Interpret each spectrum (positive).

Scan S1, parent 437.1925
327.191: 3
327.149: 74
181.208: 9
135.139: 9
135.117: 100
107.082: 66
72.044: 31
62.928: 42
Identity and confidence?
Ion formula probably C24H30NaO6+. A better scan would help confirm this. Elutes at 1351 s.
Candidates for C24H30O6 [M+Na]+, with the chance of each: 0.13 Estriol triacetate, CC(=O)Oc1ccc2c(c1)CCC1C2CCC2(C)C1CC(OC(C)=O)C2OC(C)=O; 0.87 other

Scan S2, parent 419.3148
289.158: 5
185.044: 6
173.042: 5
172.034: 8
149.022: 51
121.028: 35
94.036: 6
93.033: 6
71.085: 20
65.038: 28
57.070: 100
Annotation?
C26H43O4+; most likely C26H42O4 as [M+H]+. No structure assigned. Likely class: Benzene and substituted derivatives. A better scan would help confirm this. Elutes at 1352 s.

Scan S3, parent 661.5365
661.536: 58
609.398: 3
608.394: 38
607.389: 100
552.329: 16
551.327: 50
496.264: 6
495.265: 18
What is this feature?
Ion formula probably C39H74NaO6+. A better scan would help confirm this. Much of the strong signal is not assigned to this ion. Elutes at 1352 s.

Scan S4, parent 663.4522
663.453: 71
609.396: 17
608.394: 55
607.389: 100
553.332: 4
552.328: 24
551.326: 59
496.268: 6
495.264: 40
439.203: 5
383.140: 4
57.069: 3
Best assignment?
Ion formula C42H64O4P+; adduct and structure open. A better scan would help confirm this. Elutes at 1352 s.

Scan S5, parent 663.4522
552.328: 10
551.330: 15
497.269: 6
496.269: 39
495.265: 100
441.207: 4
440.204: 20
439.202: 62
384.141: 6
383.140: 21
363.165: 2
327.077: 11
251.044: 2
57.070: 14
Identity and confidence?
Fragment formulas: 495.265 C30H40O4P+, 383.140 C22H24O4P+. [M+H]+ of C42H63O4P, probably Tris(2,4-di-tert-butylphenyl)phosphate, CC(C)(C)c1ccc(OP(=O)(Oc2ccc(C(C)(C)C)cc2C(C)(C)C)Oc2ccc(C(C)(C)C)cc2C(C)(C)C)c(C(C)(C)C)c1. Likely class: Organic phosphoric acids and derivatives. Elutes at 1353 s.
Candidates for C42H63O4P [M+H]+, with the chance of each: 0.82 Tris(2,4-di-tert-butylphenyl)phosphate, CC(C)(C)c1ccc(OP(=O)(Oc2ccc(C(C)(C)C)cc2C(C)(C)C)Oc2ccc(C(C)(C)C)cc2C(C)(C)C)c(C(C)(C)C)c1; 0.18 other

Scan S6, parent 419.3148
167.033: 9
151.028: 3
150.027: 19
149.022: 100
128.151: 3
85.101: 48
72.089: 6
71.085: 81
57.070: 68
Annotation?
Small ions: 85.101 C6H13+, 71.085 C5H11+, 57.070 C4H9+. Elutes at 1353 s.

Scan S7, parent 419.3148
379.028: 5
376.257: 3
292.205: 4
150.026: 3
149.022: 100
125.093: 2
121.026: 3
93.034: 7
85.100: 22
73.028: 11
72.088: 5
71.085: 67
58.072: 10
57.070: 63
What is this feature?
C26H43O4+; most likely C26H42O4 as [M+H]+. No structure assigned. Likely class: Benzene and substituted derivatives. A better scan would help confirm this. Elutes at 1353 s.

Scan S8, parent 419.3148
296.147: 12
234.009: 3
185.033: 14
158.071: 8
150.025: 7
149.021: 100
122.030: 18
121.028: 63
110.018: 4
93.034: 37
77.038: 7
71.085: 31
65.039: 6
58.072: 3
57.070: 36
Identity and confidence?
C26H43O4+; most likely C26H42O4 as [M+H]+. No structure assigned. Likely class: Benzene and substituted derivatives. A better scan would help confirm this. Elutes at 1353 s.
Candidates for C26H42O4 [M+H]+, with the chance of each: 0.06 Diisononyl phthalate, CC(C)CCCCCCOC(=O)c1ccccc1C(=O)OCCCCCCC(C)C; 0.04 Octyl decyl phthalate, CCCCCCCCCCOC(=O)c1ccccc1C(=O)OCCCCCCCC; 0.03 Dinonyl phthalate, CCCCCCCCCOC(=O)c1ccccc1C(=O)OCCCCCCCCC; 0.87 other

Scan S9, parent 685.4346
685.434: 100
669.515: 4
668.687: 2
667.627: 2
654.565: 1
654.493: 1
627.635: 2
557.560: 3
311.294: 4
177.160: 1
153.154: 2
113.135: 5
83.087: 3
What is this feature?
Ion formula C42H63NaO4P+; adduct and structure open. Another ion of the same compound would help confirm this. Elutes at 1354 s.

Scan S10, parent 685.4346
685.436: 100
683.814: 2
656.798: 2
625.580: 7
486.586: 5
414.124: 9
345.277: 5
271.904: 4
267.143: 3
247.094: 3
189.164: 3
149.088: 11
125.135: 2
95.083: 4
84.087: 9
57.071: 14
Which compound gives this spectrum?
Ion formula C42H63NaO4P+; adduct and structure open. Another ion of the same compound would help confirm this. Elutes at 1354 s.

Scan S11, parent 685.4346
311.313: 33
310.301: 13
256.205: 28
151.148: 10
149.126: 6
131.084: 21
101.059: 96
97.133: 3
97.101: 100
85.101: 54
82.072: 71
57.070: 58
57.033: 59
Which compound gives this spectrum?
[M+Na]+ of C42H63O4P, probably Tris(2,4-di-tert-butylphenyl)phosphate, CC(C)(C)c1ccc(OP(=O)(Oc2ccc(C(C)(C)C)cc2C(C)(C)C)Oc2ccc(C(C)(C)C)cc2C(C)(C)C)c(C(C)(C)C)c1. Likely class: Organic phosphoric acids and derivatives. Another ion of the same compound would help confirm this. Elutes at 1354 s.

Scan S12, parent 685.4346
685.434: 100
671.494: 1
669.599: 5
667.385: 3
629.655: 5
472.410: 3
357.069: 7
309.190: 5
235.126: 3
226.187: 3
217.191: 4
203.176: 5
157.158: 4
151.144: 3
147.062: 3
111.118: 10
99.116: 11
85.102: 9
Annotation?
Ion formula C42H63NaO4P+; adduct and structure open. Another ion of the same compound would help confirm this. Elutes at 1355 s.

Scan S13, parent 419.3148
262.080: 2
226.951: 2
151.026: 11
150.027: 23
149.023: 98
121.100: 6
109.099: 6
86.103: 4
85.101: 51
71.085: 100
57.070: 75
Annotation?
C26H43O4+; most likely C26H42O4 as [M+H]+. No structure assigned. Likely class: Benzene and substituted derivatives. A better scan would help confirm this. Elutes at 1357 s.

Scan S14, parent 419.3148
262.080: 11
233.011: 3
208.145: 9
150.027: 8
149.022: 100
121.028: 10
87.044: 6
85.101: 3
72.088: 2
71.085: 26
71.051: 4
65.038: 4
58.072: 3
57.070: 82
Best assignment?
Ion formula C26H43O4+; adduct and structure open. A better scan would help confirm this. Elutes at 1357 s.

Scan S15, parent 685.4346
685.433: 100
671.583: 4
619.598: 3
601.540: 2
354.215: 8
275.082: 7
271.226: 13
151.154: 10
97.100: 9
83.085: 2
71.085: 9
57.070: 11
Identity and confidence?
Ion formula C42H63NaO4P+; adduct and structure open. Another ion of the same compound would help confirm this. Elutes at 1357 s.

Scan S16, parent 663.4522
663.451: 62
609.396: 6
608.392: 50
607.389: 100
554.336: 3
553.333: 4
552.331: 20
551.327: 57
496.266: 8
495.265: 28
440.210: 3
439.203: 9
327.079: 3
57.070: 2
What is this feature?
Ion formula C42H64O4P+; adduct and structure open. A better scan would help confirm this. Elutes at 1358 s.

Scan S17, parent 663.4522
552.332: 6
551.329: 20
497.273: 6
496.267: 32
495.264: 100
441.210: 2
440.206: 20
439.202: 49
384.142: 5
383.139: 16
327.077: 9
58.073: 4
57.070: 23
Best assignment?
[M+H]+ of C42H63O4P, probably Tris(2,4-di-tert-butylphenyl)phosphate, CC(C)(C)c1ccc(OP(=O)(Oc2ccc(C(C)(C)C)cc2C(C)(C)C)Oc2ccc(C(C)(C)C)cc2C(C)(C)C)c(C(C)(C)C)c1. Elutes at 1358 s.

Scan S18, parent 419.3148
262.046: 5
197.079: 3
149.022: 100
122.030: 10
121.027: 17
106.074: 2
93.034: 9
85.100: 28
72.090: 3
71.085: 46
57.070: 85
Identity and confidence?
Ion formula C26H43O4+; adduct and structure open. A better scan would help confirm this. Elutes at 1359 s.

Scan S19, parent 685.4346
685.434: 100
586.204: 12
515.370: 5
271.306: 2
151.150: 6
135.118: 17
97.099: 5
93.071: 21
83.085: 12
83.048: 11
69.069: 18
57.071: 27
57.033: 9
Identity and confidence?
Ion formula C42H63NaO4P+; adduct and structure open. Another ion of the same compound would help confirm this. Elutes at 1359 s.

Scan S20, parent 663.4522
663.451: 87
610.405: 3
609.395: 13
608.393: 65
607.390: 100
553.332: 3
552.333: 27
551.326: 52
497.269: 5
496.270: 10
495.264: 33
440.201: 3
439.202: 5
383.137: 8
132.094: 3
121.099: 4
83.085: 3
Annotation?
Ion formula C42H64O4P+; adduct and structure open. A better scan would help confirm this. Elutes at 1359 s.

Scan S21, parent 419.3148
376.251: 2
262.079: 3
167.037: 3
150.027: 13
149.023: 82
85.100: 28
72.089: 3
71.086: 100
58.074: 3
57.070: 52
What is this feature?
C26H43O4+; most likely C26H42O4 as [M+H]+. No structure assigned. Likely class: Benzene and substituted derivatives. A better scan would help confirm this. Elutes at 1360 s.
Candidates for C26H42O4 [M+H]+, with the chance of each: 0.10 Diisononyl phthalate, CC(C)CCCCCCOC(=O)c1ccccc1C(=O)OCCCCCCC(C)C; 0.05 Octyl decyl phthalate, CCCCCCCCCCOC(=O)c1ccccc1C(=O)OCCCCCCCC; 0.05 CC(C)CCCCCCCCCCCOC(=O)c1ccccc1C(=O)OCC(C)C; 0.05 CC(C)CCCCCCCOC(=O)c1ccccc1C(=O)OCCCCCC(C)C; 0.75 other

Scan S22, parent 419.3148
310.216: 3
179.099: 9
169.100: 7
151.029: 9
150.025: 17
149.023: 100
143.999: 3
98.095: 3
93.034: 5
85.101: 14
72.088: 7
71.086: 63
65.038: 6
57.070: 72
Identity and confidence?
C26H43O4+; most likely C26H42O4 as [M+H]+. No structure assigned. A better scan would help confirm this. Elutes at 1360 s.
Candidates for C26H42O4 [M+H]+, with the chance of each: 0.31 Diisononyl phthalate, CC(C)CCCCCCOC(=O)c1ccccc1C(=O)OCCCCCCC(C)C; 0.69 other

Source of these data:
Source: Tolypocladium inflatum
Instrument: 6545 Q-TOF LC/MS
Preparation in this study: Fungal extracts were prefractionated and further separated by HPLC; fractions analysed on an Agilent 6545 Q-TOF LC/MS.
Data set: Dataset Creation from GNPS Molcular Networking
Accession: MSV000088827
